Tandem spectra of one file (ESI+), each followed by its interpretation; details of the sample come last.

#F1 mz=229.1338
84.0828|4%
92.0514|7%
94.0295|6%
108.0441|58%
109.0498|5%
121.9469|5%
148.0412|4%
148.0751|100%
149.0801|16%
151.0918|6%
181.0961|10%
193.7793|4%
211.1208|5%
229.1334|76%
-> Ion C14H17N2O+, likely [M+H]+ of C14H16N2O; structure open. This scan alone may not settle the call. Retention 183 s.
Fragment ions: 229.1334 C14H17N2O+ (precursor); 148.0751 C9H10NO+ (loss of C5H7N); 108.0441 C6H6NO+ (loss of C8H11N); 94.0295 C5H4NO+ (loss of C9H13N)

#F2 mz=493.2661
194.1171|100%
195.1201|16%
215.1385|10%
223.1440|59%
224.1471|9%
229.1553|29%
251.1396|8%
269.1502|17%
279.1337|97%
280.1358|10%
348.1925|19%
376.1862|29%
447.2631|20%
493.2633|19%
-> Ion C24H37N4O7+, likely [M+H]+ of C24H36N4O7; structure open. Retention 185 s.
Fragment ions: 493.2633 C24H37N4O7+ (precursor); 376.1862 C19H26N3O5+ (loss of C5H11NO2); 279.1337 C14H19N2O4+; 223.1440 C12H19N2O2+; 215.1385 C10H19N2O3+; 194.1171 C11H16NO2+

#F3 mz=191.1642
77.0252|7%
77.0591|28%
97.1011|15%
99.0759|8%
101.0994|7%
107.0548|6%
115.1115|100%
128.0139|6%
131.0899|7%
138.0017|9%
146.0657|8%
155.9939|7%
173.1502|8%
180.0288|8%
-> Ion C10H23O3+, likely [M+H]+ of C10H22O3; structure open. Retention 186 s.
Chance of each structure for C10H22O3 [M+H]+: 1-(1-butoxypropan-2-yloxy)propan-2-ol, CCCCOCC(C)OCC(C)O (16%); none of these (84%)
Fragment ions: 115.1115 C7H15O+ (loss of C3H8O2); 97.1011 C7H13+ (loss of C3H10O3); 77.0591 C3H9O2+ (loss of C7H14O)

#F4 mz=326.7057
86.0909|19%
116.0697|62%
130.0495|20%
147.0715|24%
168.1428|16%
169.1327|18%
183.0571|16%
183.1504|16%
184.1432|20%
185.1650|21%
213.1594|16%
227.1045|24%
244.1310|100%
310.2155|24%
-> By mass alone: 116.0697 C5H10NO2+. Retention 191 s.

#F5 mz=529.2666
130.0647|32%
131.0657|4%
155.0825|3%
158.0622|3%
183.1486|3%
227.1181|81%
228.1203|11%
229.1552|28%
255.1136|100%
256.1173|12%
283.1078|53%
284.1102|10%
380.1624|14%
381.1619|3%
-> Ion formula C27H37N4O7+; adduct and structure open. Another ion of the same compound would help confirm this. Retention 181 s.
Fragment ions: 283.1078 C16H15N2O3+; 227.1181 C14H15N2O+; 130.0647 C9H8N+

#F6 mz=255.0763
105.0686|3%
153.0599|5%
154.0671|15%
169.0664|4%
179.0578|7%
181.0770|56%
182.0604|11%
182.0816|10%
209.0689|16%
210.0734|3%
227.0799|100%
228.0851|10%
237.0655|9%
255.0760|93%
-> Ion formula C14H11N2O3+; adduct and structure open. This scan alone may not settle the call. Retention 191 s.

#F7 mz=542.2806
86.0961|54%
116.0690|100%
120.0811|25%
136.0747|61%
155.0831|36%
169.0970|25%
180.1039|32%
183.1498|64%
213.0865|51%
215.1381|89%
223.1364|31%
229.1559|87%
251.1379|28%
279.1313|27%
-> By mass alone: 169.0970 C8H13N2O2+, 86.0961 C5H12N+. Possible markers: 86.0961 (leucine or isoleucine immonium). Retention 188 s.

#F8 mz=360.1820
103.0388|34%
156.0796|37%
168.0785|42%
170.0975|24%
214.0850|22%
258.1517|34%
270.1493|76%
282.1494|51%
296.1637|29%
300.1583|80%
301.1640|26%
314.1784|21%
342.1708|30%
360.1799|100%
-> Ion C20H26NO5+, likely [M+H]+ of C20H25NO5; structure open. Retention 192 s.

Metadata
Species named by the depositors: Escherichia coli
MS platform: maXis 4G
Material: culture supernatant
Medium: tryptic soy broth
Extract: solid-phase extraction, methanol eluate
Study: AMG Bloom Attack
Tags: bacteria, cultures, bloom
Accession: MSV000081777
